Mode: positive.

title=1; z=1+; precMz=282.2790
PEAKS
- 282.2793 -- 999 [C18H36NO+ precursor]
- 265.2528 -- 390 [C18H33O+ (loss of NH3)]
- 247.2420 -- 430 [C18H31+ (loss of H2O + NH3)]
- 149.1324 -- 230 [C11H17+ (loss of C7H19NO)]
- 139.1117 -- 109 [C9H15O+ (loss of C9H21N)]
- 135.1169 -- 314 [C10H15+ (loss of C8H21NO)]
- 128.1072 -- 124 [C7H14NO+ (loss of C11H22)]
- 123.1168 -- 129 [C9H15+ (loss of C9H21NO)]
- 121.1011 -- 271
- 114.0915 -- 195 [C6H12NO+ (loss of C12H24)]
- 111.1170 -- 249 [C8H15+ (loss of C10H21NO)]
- 111.0805 -- 171 [C7H11O+ (loss of C11H25N)]
- 109.1012 -- 266 [C8H13+ (loss of C10H23NO)]
- 107.0856 -- 203 [C8H11+ (loss of C10H25NO)]
- 100.0758 -- 180 [C5H10NO+ (loss of C13H26)]
- 97.1013 -- 523 [C7H13+ (loss of C11H23NO)]
- 97.0651 -- 165 [C6H9O+ (loss of C12H27N)]
- 95.0856 -- 415 [C7H11+ (loss of C11H25NO)]
- 93.0700 -- 161 [C7H9+ (loss of C11H27NO)]
- 85.1012 -- 116 [C6H13+ (loss of C12H23NO)]
- 83.0857 -- 479 [C6H11+ (loss of C12H25NO)]
- 81.0701 -- 353 [C6H9+]
Call: Tentatively the lipid FA 18:1 amide (C18H35NO, [M+H]+). Confidence 0.64. RT 0.0 min.

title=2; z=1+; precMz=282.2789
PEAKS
- 282.2792 -- 999 [C18H36NO+ precursor]
- 265.2528 -- 322 [C18H33O+ (loss of NH3)]
- 247.2422 -- 463 [C18H31+ (loss of H2O + NH3)]
- 163.1476 -- 106
- 149.1325 -- 213 [C11H17+ (loss of C7H19NO)]
- 135.1166 -- 316 [C10H15+ (loss of C8H21NO)]
- 128.1068 -- 108 [C7H14NO+ (loss of C11H22)]
- 125.0959 -- 110 [C8H13O+ (loss of C10H23N)]
- 123.1166 -- 121 [C9H15+ (loss of C9H21NO)]
- 121.1010 -- 293
- 114.0915 -- 173 [C6H12NO+ (loss of C12H24)]
- 111.1167 -- 233 [C8H15+ (loss of C10H21NO)]
- 111.0806 -- 145 [C7H11O+ (loss of C11H25N)]
- 109.1013 -- 207 [C8H13+ (loss of C10H23NO)]
- 107.0857 -- 167 [C8H11+ (loss of C10H25NO)]
- 100.0758 -- 141 [C5H10NO+ (loss of C13H26)]
- 97.1012 -- 501 [C7H13+ (loss of C11H23NO)]
- 97.0649 -- 139 [C6H9O+ (loss of C12H27N)]
- 95.0855 -- 349 [C7H11+ (loss of C11H25NO)]
- 93.0698 -- 143 [C7H9+ (loss of C11H27NO)]
- 83.0857 -- 423 [C6H11+ (loss of C12H25NO)]
- 81.0700 -- 331 [C6H9+]
Call: Tentatively the lipid FA 18:1 amide (C18H35NO, [M+H]+). Confidence 0.64. RT 0.1 min.

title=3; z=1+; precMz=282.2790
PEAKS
- 282.2792 -- 999 [C18H36NO+ precursor]
- 265.2527 -- 335 [C18H33O+ (loss of NH3)]
- 247.2423 -- 374 [C18H31+ (loss of H2O + NH3)]
- 177.1640 -- 101
- 163.1481 -- 98
- 149.1325 -- 198 [C11H17+ (loss of C7H19NO)]
- 135.1168 -- 307 [C10H15+ (loss of C8H21NO)]
- 128.1071 -- 111 [C7H14NO+ (loss of C11H22)]
- 125.0963 -- 98 [C8H13O+ (loss of C10H23N)]
- 121.1012 -- 256
- 114.0913 -- 170 [C6H12NO+ (loss of C12H24)]
- 111.1168 -- 225 [C8H15+ (loss of C10H21NO)]
- 111.0805 -- 189 [C7H11O+ (loss of C11H25N)]
- 109.1012 -- 190 [C8H13+ (loss of C10H23NO)]
- 107.0855 -- 176 [C8H11+ (loss of C10H25NO)]
- 100.0758 -- 200 [C5H10NO+ (loss of C13H26)]
- 97.1012 -- 425 [C7H13+ (loss of C11H23NO)]
- 97.0648 -- 154 [C6H9O+ (loss of C12H27N)]
- 95.0856 -- 320 [C7H11+ (loss of C11H25NO)]
- 93.0700 -- 136 [C7H9+ (loss of C11H27NO)]
- 83.0857 -- 525 [C6H11+ (loss of C12H25NO)]
- 81.0701 -- 285 [C6H9+]
Call: Tentatively the lipid FA 18:1 amide (C18H35NO, [M+H]+). Confidence 0.64. RT 0.3 min.

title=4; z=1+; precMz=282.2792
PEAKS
- 282.2791 -- 999 [C18H36NO+ precursor]
- 265.2531 -- 409 [C18H33O+ (loss of NH3)]
- 247.2426 -- 478 [C18H31+ (loss of H2O + NH3)]
- 163.1482 -- 167
- 149.1328 -- 337 [C11H17+ (loss of C7H19NO)]
- 135.1169 -- 356 [C10H15+ (loss of C8H21NO)]
- 128.1069 -- 157 [C7H14NO+ (loss of C11H22)]
- 125.0963 -- 147 [C8H13O+ (loss of C10H23N)]
- 123.1170 -- 133 [C9H15+ (loss of C9H21NO)]
- 121.1009 -- 314
- 114.0914 -- 248 [C6H12NO+ (loss of C12H24)]
- 111.1168 -- 267 [C8H15+ (loss of C10H21NO)]
- 111.0805 -- 164 [C7H11O+ (loss of C11H25N)]
- 109.1012 -- 266 [C8H13+ (loss of C10H23NO)]
- 107.0855 -- 181 [C8H11+ (loss of C10H25NO)]
- 100.0757 -- 183 [C5H10NO+ (loss of C13H26)]
- 97.1013 -- 626 [C7H13+ (loss of C11H23NO)]
- 97.0648 -- 190 [C6H9O+ (loss of C12H27N)]
- 95.0856 -- 413 [C7H11+ (loss of C11H25NO)]
- 93.0699 -- 146 [C7H9+ (loss of C11H27NO)]
- 83.0858 -- 558 [C6H11+ (loss of C12H25NO)]
- 81.0700 -- 387 [C6H9+]
Call: Tentatively the lipid FA 18:1 amide (C18H35NO, [M+H]+). Confidence 0.64. RT 0.5 min.

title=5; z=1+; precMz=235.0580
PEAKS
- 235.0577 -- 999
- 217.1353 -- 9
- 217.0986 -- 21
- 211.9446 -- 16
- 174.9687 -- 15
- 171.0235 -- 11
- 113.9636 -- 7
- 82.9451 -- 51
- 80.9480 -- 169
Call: The ion is C10H12NaO5+. This ion alone may not settle the call. RT 0.7 min.

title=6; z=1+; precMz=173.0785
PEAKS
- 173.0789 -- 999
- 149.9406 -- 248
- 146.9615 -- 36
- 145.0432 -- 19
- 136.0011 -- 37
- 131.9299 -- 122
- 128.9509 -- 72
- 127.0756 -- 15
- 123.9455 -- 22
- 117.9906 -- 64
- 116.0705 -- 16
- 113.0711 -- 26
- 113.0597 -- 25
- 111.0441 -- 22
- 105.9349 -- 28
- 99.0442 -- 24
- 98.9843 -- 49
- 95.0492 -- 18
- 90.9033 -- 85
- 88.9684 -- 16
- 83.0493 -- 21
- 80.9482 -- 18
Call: Likely inorganic or metal-containing ion. A better scan would help confirm this. Confidence 0.78. RT 0.8 min.

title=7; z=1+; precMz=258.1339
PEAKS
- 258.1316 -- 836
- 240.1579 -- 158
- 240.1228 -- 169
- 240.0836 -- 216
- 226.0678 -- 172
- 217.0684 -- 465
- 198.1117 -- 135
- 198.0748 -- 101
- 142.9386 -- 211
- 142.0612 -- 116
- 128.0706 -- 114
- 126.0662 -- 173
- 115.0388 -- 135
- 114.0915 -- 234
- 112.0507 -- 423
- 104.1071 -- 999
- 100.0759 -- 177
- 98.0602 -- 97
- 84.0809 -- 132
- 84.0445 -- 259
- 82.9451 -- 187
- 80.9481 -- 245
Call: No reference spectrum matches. Formula: undetermined. Losses from the precursor: H2O to 240.1228, C2H4O2 to 198.1117. Fragments with one fitting formula: 128.0706 C6H10NO2+, 126.0662 C5H8N3O+, 115.0388 C5H7O3+, 114.0915 C6H12NO+, 112.0507 C4H6N3O+, 104.1071 C5H14NO+, 100.0759 C5H10NO+, 98.0602 C5H8NO+, 84.0809 C5H10N+, 84.0445 C4H6NO+. Possible markers: 104.1071 (choline), 84.0445 (glutamate or glutamine fragment). RT 0.8 min.

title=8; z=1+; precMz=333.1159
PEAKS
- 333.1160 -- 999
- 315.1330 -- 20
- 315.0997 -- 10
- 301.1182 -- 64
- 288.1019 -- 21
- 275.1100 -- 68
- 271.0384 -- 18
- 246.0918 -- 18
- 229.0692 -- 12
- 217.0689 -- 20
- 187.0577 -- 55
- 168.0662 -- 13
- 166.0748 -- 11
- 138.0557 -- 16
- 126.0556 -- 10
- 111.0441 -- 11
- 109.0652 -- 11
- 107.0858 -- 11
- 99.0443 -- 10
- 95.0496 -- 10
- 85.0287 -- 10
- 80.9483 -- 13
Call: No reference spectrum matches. Formula: undetermined. Losses from the precursor: C6H10O4 to 187.0577. Fragments with one fitting formula: 111.0441 C6H7O2+, 109.0652 C7H9O+, 107.0858 C8H11+, 99.0443 C5H7O2+, 95.0496 C6H7O+, 85.0287 C4H5O2+. RT 0.8 min.

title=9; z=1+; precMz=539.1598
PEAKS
- 539.1587 -- 999 [C20H28N4NaO12+ precursor]
- 521.1470 -- 25
- 494.1391 -- 36 [C19H25N3NaO11+ (loss of CH3NO)]
- 450.1490 -- 72 [C18H25N3NaO9+ (loss of C2H3NO3)]
- 410.1164 -- 105 [C15H21N3NaO9+ (loss of C5H7NO3)]
- 365.0951 -- 18
- 347.0848 -- 18 [C14H16N2NaO7+ (loss of C6H12N2O5)]
- 321.1063 -- 80 [C13H18N2NaO6+]
- 303.0959 -- 56 [C13H16N2NaO5+]
- 299.0844 -- 23
- 281.0741 -- 127 [C10H14N2NaO6+]
- 280.0907 -- 19 [C10H15N3NaO5+]
- 275.1005 -- 50 [C12H16N2NaO4+]
- 263.0638 -- 203 [C10H12N2NaO5+]
- 253.0799 -- 24 [C9H14N2NaO5+]
- 236.0536 -- 24 [C9H11NNaO5+]
- 219.0741 -- 40 [C9H12N2NaO3+]
- 192.0630 -- 125 [C8H11NNaO3+]
- 170.0422 -- 20 [C5H9NNaO4+]
- 164.9202 -- 27
- 152.0317 -- 91 [C5H7NNaO3+]
- 138.0552 -- 22 [C7H8NO2+]
Call: Best ion formula, uncertain: C20H28N4NaO12+. Confidence 0.66. RT 0.8 min.

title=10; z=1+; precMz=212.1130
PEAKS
- 163.0602 -- 892 [C6H11O5+ (loss of CH7NO)]
- 159.0654 -- 46 [C7H11O4+ (loss of 2 H2O + NH3)]
- 145.0496 -- 811 [C6H9O4+ (loss of CH9NO2)]
- 127.0390 -- 537 [C6H7O3+ (loss of CH11NO3)]
- 109.0285 -- 61 [C6H5O2+ (loss of CH13NO4)]
- 99.0441 -- 114 [C5H7O2+ (loss of C2H11NO4)]
- 97.0285 -- 105 [C5H5O2+ (loss of C2H13NO4)]
- 91.0390 -- 76 [C3H7O3+ (loss of C4H11NO3)]
- 89.0598 -- 51 [C4H9O2+ (loss of C3H9NO4)]
- 87.0442 -- 55 [C4H7O2+ (loss of C3H11NO4)]
- 85.0285 -- 999 [C4H5O2+ (loss of C3H13NO4)]
Call: [M+NH4]+ of C7H14O6; a weak lead is Methyl beta-galactoside, COC1OC(CO)C(O)C(O)C1O or something close to it. Likely class: Organooxygen compounds. Confidence 0.51. RT 0.8 min.
Ranked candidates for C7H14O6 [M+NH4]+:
  0.51 Methyl beta-galactoside, COC1OC(CO)C(O)C(O)C1O
  0.11 1-(5-hydroxy-4-methoxy-1,3-dioxan-2-yl)ethane-1,2-diol, COC1OC(C(O)CO)OCC1O
  0.38 not listed

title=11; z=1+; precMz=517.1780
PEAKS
- 499.1665 -- 111 [C20H27N4O11+ (loss of H2O)]
- 471.1729 -- 347 [C19H27N4O10+ (loss of CH2O2)]
- 454.1445 -- 106 [C19H24N3O10+ (loss of CH5NO2)]
- 453.1614 -- 215 [C19H25N4O9+ (loss of CH2O2 + H2O)]
- 388.1346 -- 122 [C15H22N3O9+ (loss of C5H7NO3)]
- 342.1293 -- 128 [C14H20N3O7+ (loss of C6H9NO5)]
- 325.1030 -- 143 [C14H17N2O7+ (loss of C6H12N2O5)]
- 276.1187 -- 110 [C10H18N3O6+]
- 259.0927 -- 520 [C10H15N2O6+]
- 258.1084 -- 96 [C10H16N3O5+]
- 241.0820 -- 509 [C10H13N2O5+]
- 214.0703 -- 109 [C9H12NO5+]
- 213.0871 -- 503 [C9H13N2O4+]
- 196.0603 -- 413 [C9H10NO4+]
- 195.0765 -- 219 [C9H11N2O3+]
- 168.0656 -- 870 [C8H10NO3+]
- 150.0551 -- 233 [C8H8NO2+]
- 147.0765 -- 384 [C5H11N2O3+]
- 130.0499 -- 999 [C5H8NO3+]
- 122.0599 -- 130 [C7H8NO+]
- 102.0550 -- 318 [C4H8NO2+]
- 84.0445 -- 527 [C4H6NO+]
Call: Best ion formula, uncertain: C20H29N4O12+. Likely class: Carboxylic acids and derivatives. Confidence 0.80. RT 0.8 min.

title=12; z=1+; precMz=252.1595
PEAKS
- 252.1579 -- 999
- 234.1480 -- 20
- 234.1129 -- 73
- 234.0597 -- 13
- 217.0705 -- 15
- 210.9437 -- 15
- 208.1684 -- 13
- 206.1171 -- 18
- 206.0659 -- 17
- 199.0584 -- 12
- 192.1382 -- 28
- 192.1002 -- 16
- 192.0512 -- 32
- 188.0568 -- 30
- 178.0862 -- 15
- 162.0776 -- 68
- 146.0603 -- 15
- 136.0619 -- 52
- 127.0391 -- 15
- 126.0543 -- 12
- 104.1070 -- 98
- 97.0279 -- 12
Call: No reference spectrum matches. Formula: undetermined. Losses from the precursor: H2O to 234.1480, C2H6O to 206.1171, C2H4O2 to 192.1382. Fragments with one fitting formula: 127.0391 C6H7O3+, 104.1070 C5H14NO+. Possible markers: 104.1070 (choline). RT 0.9 min.

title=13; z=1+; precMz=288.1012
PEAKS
- 288.1007 -- 222 [C11H18N3O4S+ precursor]
- 256.0766 -- 87
- 253.1078 -- 68
- 246.0909 -- 999 [C9H16N3O3S+ (loss of C2H2O)]
- 228.0806 -- 226 [C9H14N3O2S+ (loss of C2H4O2)]
- 225.1080 -- 62
- 224.1057 -- 100
- 192.0771 -- 92 [C9H10N3O2+ (loss of C2H8O2S)]
- 186.0692 -- 130 [C7H12N3OS+ (loss of C4H6O3)]
- 182.0925 -- 384 [C8H12N3O2+ (loss of C3H6O2S)]
- 168.0578 -- 68
- 166.0974 -- 50 [C8H12N3O+ (loss of C3H6O3S)]
- 166.0738 -- 996 [C8H10N2O2+•]
- 165.0901 -- 55
- 151.0324 -- 51 [C7H7N2S+ (loss of C4H11NO4)]
- 141.0479 -- 162 [C6H9N2S+ (loss of C5H9NO4)]
- 135.0552 -- 74 [C7H7N2O+ (loss of C4H11NO3S)]
- 127.0324 -- 45 [C5H7N2S+ (loss of C6H11NO4)]
- 122.0713 -- 63 [C6H8N3+ (loss of C5H10O4S)]
- 111.0554 -- 88 [C5H7N2O+ (loss of C6H11NO3S)]
- 96.0682 -- 716
- 95.0603 -- 150 [C5H7N2+ (loss of C6H11NO4S)]
Call: C11H18N3O4S+; most likely C11H17N3O4S as [M+H]+. No structure assigned. Likely class: Carboxylic acids and derivatives. Confidence 0.87. RT 0.9 min.

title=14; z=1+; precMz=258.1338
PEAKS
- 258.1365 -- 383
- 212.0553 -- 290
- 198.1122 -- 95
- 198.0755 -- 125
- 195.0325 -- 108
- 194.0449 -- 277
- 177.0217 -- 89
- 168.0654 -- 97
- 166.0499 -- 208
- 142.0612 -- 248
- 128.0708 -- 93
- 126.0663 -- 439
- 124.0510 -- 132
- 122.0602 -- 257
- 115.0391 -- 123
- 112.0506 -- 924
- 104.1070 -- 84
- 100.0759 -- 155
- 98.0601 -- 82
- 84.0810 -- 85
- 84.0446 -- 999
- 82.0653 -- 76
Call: Best ion formula, uncertain: C12H20NO5+. This ion alone may not settle the call. RT 0.9 min.

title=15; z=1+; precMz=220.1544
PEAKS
- 220.1543 -- 999 [C10H22NO4+ precursor]
- 202.1439 -- 23 [C10H20NO3+ (loss of H2O)]
- 202.1072 -- 56
- 184.0969 -- 18
- 170.0813 -- 38
- 152.0708 -- 33
- 142.0862 -- 31 [C7H12NO2+ (loss of C3H10O2)]
- 142.0499 -- 19
- 128.0707 -- 50
- 126.0550 -- 36
- 125.0597 -- 21 [C7H9O2+ (loss of C3H13NO2)]
- 116.0705 -- 21 [C5H10NO2+ (loss of C5H12O2)]
- 113.0597 -- 61 [C6H9O2+ (loss of C4H13NO2)]
- 111.0442 -- 29 [C6H7O2+ (loss of C4H15NO2)]
- 110.0601 -- 41 [C6H8NO+ (loss of C4H14O3)]
- 99.0442 -- 25 [C5H7O2+ (loss of C5H15NO2)]
- 90.0551 -- 23 [C3H8NO2+ (loss of C7H14O2)]
- 88.0758 -- 43 [C4H10NO+ (loss of C6H12O3)]
- 87.0442 -- 188 [C4H7O2+ (loss of C6H15NO2)]
- 85.0649 -- 26 [C5H9O+ (loss of C5H13NO3)]
- 84.0446 -- 25 [C4H6NO+ (loss of C6H16O3)]
- 83.0493 -- 20 [C5H7O+ (loss of C5H15NO3)]
Call: C10H22NO4+; most likely C10H21NO4 as [M+H]+. No structure assigned. A better scan would help confirm this. Confidence 0.92. RT 0.9 min.
Ranked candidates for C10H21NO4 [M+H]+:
  0.20 6-[bis(2-hydroxyethyl)amino]hexanoic acid, O=C(O)CCCCCN(CCO)CCO
  0.80 not listed

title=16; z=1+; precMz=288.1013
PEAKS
- 288.1016 -- 213 [C11H18N3O4S+ precursor]
- 256.0748 -- 65 [C10H14N3O3S+ (loss of CH4O)]
- 246.0910 -- 977 [C9H16N3O3S+ (loss of C2H2O)]
- 228.0805 -- 210 [C9H14N3O2S+ (loss of C2H4O2)]
- 225.1104 -- 56
- 224.1043 -- 127
- 192.0773 -- 68 [C9H10N3O2+ (loss of C2H8O2S)]
- 186.0696 -- 131 [C7H12N3OS+ (loss of C4H6O3)]
- 182.0927 -- 398 [C8H12N3O2+ (loss of C3H6O2S)]
- 175.1199 -- 48
- 168.0585 -- 69 [C7H10N3S+ (loss of C4H8O4)]
- 166.0739 -- 999 [C8H10N2O2+•]
- 165.0901 -- 64
- 151.0326 -- 61 [C7H7N2S+ (loss of C4H11NO4)]
- 141.0480 -- 177 [C6H9N2S+ (loss of C5H9NO4)]
- 138.0551 -- 62 [C7H8NO2+ (loss of C4H10N2O2S)]
- 135.0552 -- 66 [C7H7N2O+ (loss of C4H11NO3S)]
- 127.0320 -- 45 [C5H7N2S+ (loss of C6H11NO4)]
- 122.0713 -- 56 [C6H8N3+ (loss of C5H10O4S)]
- 111.0554 -- 82 [C5H7N2O+ (loss of C6H11NO3S)]
- 96.0683 -- 706
- 95.0605 -- 166 [C5H7N2+ (loss of C6H11NO4S)]
Call: C11H18N3O4S+; most likely C11H17N3O4S as [M+H]+. No structure assigned. Likely class: Carboxylic acids and derivatives. Confidence 0.87. RT 1.0 min.

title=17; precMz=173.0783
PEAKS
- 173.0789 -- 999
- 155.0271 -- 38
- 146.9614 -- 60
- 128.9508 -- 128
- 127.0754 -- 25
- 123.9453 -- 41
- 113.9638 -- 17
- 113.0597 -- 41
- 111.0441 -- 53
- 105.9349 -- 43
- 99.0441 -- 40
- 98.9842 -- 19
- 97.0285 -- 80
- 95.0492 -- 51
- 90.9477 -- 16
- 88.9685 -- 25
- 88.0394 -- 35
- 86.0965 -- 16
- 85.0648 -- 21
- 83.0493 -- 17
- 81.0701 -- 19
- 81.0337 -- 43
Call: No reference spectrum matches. Formula: undetermined. Fragments with one fitting formula: 99.0441 C5H7O2+, 97.0285 C5H5O2+. RT 1.0 min.

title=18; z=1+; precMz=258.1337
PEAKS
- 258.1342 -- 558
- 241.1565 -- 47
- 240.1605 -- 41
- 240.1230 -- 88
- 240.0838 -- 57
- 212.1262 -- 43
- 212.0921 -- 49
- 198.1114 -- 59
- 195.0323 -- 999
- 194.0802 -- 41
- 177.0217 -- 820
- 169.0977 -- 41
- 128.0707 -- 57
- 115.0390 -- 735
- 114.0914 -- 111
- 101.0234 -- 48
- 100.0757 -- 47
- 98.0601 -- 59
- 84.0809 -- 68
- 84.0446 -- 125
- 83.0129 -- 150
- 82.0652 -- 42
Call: Best ion formula, uncertain: C12H20NO5+. A better scan would help confirm this. RT 1.0 min.

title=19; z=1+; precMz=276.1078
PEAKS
- 259.1177 -- 56
- 241.1071 -- 326
- 223.0966 -- 332
- 205.0861 -- 69
- 195.1016 -- 126
- 186.0763 -- 95 [C8H12NO4+ (loss of C3H6O3)]
- 181.0860 -- 405 [C10H13O3+ (loss of CH5NO4)]
- 177.0910 -- 96
- 168.0656 -- 157 [C8H10NO3+ (loss of C3H8O4)]
- 163.0755 -- 56 [C10H11O2+ (loss of CH7NO5)]
- 144.0656 -- 206 [C6H10NO3+ (loss of C5H8O4)]
- 138.0550 -- 999 [C7H8NO2+ (loss of C4H10O5)]
- 126.0550 -- 171 [C6H8NO2+ (loss of C5H10O5)]
- 125.0598 -- 45 [C7H9O2+ (loss of C4H9NO5)]
- 113.0598 -- 76 [C6H9O2+ (loss of C5H9NO5)]
- 111.0442 -- 108 [C6H7O2+ (loss of C5H11NO5)]
- 98.0601 -- 68 [C5H8NO+ (loss of C6H10O6)]
- 96.0445 -- 59 [C5H6NO+ (loss of C6H12O6)]
- 85.0285 -- 46 [C4H5O2+ (loss of C7H13NO5)]
- 84.0445 -- 45 [C4H6NO+ (loss of C7H12O6)]
Call: Best ion formula, uncertain: C11H18NO7+. This spectrum alone may not be enough to confirm it. Confidence 0.59. RT 1.0 min.
Ranked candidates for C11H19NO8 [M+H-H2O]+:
  0.34 N-Acetylmuramic Acid, CC(=O)NC1C(O)OC(CO)C(O)C1OC(C)C(=O)O
  0.03 CC(=O)N(C(=O)C(C)O)C1C(O)OC(CO)C(O)C1O (in silico)
  0.63 not listed

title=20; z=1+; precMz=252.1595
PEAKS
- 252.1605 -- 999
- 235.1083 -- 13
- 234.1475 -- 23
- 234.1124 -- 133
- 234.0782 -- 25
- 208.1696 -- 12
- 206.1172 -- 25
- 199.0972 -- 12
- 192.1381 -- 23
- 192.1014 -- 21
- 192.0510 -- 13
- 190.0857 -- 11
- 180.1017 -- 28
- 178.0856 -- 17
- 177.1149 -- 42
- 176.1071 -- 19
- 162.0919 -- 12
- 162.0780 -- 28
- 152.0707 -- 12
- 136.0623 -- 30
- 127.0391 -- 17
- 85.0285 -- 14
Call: The ion is C14H22NO3+. This ion alone may not settle the call. RT 1.0 min.

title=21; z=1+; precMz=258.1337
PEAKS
- 258.1339 -- 999 [C12H20NO5+ precursor]
- 241.1552 -- 97
- 240.1606 -- 90
- 240.1185 -- 179
- 240.0843 -- 190
- 223.0960 -- 100 [C12H15O4+ (loss of H2O + NH3)]
- 212.0905 -- 132
- 198.0755 -- 126 [C9H12NO4+ (loss of C3H8O)]
- 194.0795 -- 118
- 194.0454 -- 71
- 169.0968 -- 89
- 152.0707 -- 87 [C8H10NO2+ (loss of C4H10O3)]
- 138.0551 -- 90 [C7H8NO2+ (loss of C5H12O3)]
- 128.0711 -- 101 [C6H10NO2+ (loss of C6H10O3)]
- 122.0602 -- 81 [C7H8NO+ (loss of C5H12O4)]
- 115.0391 -- 169 [C5H7O3+ (loss of C7H13NO2)]
- 114.0915 -- 197 [C6H12NO+ (loss of C6H8O4)]
- 110.0603 -- 101 [C6H8NO+ (loss of C6H12O4)]
- 100.0761 -- 102 [C5H10NO+ (loss of C7H10O4)]
- 98.0600 -- 117 [C5H8NO+ (loss of C7H12O4)]
- 93.0701 -- 76 [C7H9+ (loss of C5H11NO5)]
- 84.0446 -- 270 [C4H6NO+ (loss of C8H14O4)]
Call: C12H20NO5+; most likely C12H19NO5 as [M+H]+. No structure assigned. Confidence 0.82. RT 1.1 min.

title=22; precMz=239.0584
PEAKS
- 175.0608 -- 41 [C7H11O5+ (loss of CH4OS)]
- 133.0860 -- 113 [C6H13O3+ (loss of C2H2O3S)]
- 129.0546 -- 153 [C6H9O3+ (loss of C2H6O3S)]
- 115.0390 -- 999 [C5H7O3+ (loss of C3H8O3S)]
- 101.0234 -- 68 [C4H5O3+ (loss of C4H10O3S)]
- 89.0598 -- 251 [C4H9O2+ (loss of C4H6O4S)]
- 83.0129 -- 96 [C4H3O2+ (loss of C4H12O4S)]
- 75.0443 -- 267 [C3H7O2+ (loss of C5H8O4S)]
Call: Best ion formula, uncertain: C8H15O6S+. Confidence 0.69. RT 1.1 min.

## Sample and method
Source given for the study: environmental samples
Instrument: Q Exactive
Study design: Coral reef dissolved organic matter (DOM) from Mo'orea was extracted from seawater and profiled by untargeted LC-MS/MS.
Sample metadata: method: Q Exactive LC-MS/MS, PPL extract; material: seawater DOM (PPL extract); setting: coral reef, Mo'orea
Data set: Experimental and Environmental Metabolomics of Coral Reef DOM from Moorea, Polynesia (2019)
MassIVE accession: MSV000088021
